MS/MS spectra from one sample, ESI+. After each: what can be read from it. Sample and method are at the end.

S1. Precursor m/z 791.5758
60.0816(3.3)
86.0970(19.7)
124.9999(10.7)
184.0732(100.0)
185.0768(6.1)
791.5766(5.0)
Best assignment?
Likely the lipid PC O-38:7 (C46H80NO7P, [M+H]+). What was isolated is the M+1 isotope of that ion. (p = 0.73). RT 12.9 min.

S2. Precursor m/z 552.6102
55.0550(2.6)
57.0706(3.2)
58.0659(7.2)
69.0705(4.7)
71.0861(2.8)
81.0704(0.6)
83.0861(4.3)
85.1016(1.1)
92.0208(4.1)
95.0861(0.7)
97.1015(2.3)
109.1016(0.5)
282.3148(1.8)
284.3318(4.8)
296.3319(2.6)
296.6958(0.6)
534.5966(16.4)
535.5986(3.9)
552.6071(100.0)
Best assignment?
C37H78NO+; most likely C37H77NO as [M+H]+. No structure assigned. (p = 0.86). RT 14.4 min.
Structure candidates for C37H77NO [M+H]+, most likely first: 12% CCCCCCCCCCCCCCCCCCN(C)CC(O)CCCCCCCCCCCCCCCC (in silico); 88% other
Peaks: 55.0550 C4H7+; 57.0706 C4H9+; 58.0659 C3H8N+; 69.0705 C5H9+; 71.0861 C5H11+; 83.0861 C6H11+; 85.1016 C6H13+; 95.0861 C7H11+; 97.1015 C7H13+; 284.3318 C19H42N+; 296.3319 C20H42N+; 552.6071 C37H78NO+ precursor

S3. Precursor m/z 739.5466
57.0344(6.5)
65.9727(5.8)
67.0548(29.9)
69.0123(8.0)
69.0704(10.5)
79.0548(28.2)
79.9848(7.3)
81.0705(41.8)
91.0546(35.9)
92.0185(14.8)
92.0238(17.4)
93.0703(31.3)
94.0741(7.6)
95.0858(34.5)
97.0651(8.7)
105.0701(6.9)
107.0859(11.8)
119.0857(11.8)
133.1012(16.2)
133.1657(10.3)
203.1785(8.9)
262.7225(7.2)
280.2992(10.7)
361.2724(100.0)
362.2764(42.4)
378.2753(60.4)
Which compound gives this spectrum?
Ion formula C42H77NO7P+; adduct and structure open. What was isolated is the M+1 isotope of that ion. RT 14.8 min.

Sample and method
Source: Homo sapiens
Acquired on: Q-Exactive MS
Study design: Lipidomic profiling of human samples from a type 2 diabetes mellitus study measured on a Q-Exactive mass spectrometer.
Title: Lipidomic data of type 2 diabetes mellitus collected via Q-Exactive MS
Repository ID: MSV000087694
